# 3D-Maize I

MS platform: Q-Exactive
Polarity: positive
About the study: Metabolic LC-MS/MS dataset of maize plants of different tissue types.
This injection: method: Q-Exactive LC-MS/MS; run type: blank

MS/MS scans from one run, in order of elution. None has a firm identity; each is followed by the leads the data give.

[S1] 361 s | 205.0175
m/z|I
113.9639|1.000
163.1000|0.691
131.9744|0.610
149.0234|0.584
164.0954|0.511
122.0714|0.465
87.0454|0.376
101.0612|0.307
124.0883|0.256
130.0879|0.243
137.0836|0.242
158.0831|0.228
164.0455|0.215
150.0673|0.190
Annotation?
No formula scored well. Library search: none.

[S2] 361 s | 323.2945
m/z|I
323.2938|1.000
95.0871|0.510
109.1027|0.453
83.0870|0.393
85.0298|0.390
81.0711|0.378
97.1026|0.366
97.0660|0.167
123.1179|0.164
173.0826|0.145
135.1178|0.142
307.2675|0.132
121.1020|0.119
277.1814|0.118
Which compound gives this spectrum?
The ion is C21H39O2+.

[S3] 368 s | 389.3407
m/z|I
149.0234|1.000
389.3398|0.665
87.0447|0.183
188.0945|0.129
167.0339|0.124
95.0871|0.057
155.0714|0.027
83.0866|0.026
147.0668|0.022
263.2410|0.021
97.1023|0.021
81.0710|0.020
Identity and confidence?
Ion formula probably C24H46NaO2+. Another ion of the same compound would help confirm this. Much of the strong signal is not assigned to this ion.

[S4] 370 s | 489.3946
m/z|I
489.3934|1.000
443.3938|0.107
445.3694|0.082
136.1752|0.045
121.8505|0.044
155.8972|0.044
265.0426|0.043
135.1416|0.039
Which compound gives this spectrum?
Ion formula probably C31H53O4+. Another ion of the same compound would help confirm this.

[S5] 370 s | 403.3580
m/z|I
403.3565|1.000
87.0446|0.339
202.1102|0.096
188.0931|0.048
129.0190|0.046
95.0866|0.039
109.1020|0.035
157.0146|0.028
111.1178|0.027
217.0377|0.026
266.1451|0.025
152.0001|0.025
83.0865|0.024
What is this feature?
Tentative formulas, best first: C27H47O2+ (score 0.68, explains 48%). Assuming C27H47O2+: fragments: 111.1178 C8H15+, 109.1020 C8H13+, 95.0866 C7H11+, 87.0446 C4H7O2+, 83.0865 C6H11+. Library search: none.

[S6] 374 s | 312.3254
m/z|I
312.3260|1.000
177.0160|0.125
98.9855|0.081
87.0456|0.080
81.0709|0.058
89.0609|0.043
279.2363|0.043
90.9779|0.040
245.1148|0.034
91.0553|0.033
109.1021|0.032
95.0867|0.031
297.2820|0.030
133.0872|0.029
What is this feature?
Ion formula probably C20H42NO+. This spectrum alone may not be enough to confirm it.

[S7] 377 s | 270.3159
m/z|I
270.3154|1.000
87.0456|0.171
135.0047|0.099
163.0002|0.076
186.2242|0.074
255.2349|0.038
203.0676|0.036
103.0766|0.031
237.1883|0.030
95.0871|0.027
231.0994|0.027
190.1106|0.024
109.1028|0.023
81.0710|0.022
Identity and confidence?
The ion is C18H40N+. A better scan would help confirm this.

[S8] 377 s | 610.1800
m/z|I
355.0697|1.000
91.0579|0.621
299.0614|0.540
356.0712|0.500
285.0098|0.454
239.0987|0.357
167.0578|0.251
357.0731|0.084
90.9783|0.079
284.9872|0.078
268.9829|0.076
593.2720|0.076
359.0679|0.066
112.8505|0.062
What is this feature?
Reads as siloxane background ion.

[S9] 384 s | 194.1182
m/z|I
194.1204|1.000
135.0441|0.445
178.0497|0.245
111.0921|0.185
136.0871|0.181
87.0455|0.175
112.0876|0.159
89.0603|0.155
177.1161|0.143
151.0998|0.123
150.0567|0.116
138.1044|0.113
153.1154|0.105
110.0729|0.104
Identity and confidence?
Precursor loses C3H9N to 135.0441. Small ions: 136.0871 C7H10N3+, 89.0603 C4H9O2+. Possible markers: 89.0603 (polyethylene glycol unit). No formula scored well. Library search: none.

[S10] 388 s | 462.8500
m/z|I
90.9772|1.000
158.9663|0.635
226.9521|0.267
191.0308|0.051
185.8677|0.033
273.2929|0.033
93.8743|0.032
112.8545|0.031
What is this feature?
Probably not a sample metabolite as such: salt cluster ion, C4H8O10Cl2Na6K+.

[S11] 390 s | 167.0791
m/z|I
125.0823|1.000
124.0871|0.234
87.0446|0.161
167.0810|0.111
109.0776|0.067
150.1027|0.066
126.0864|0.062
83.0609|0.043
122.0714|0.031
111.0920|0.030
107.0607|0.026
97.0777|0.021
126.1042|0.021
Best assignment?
Small ions: 125.0823 C5H9N4+, 87.0446 C4H7O2+. No formula scored well. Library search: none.

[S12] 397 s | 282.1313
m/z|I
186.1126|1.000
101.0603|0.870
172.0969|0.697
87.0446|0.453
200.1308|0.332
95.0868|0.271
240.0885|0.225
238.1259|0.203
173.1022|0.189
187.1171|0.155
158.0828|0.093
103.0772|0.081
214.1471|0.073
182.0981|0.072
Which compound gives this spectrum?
Small ions: 101.0603 C5H9O2+, 87.0446 C4H7O2+. No formula scored well. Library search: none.

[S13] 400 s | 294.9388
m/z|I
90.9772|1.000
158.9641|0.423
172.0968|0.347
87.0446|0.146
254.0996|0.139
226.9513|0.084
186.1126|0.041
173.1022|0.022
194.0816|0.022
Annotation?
Reads as inorganic or metal-containing ion.

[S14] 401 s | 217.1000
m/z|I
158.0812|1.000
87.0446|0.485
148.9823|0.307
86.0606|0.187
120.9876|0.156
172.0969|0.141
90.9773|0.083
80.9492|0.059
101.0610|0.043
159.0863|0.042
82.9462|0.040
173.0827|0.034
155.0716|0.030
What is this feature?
Small ions: 87.0446 C4H7O2+, 86.0606 C4H8NO+. No formula scored well. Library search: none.

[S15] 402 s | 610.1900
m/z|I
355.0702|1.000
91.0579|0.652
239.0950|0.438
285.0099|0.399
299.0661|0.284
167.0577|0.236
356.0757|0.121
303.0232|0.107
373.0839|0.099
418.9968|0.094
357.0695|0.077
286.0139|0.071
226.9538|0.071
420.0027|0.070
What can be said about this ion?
Reads as siloxane background ion.
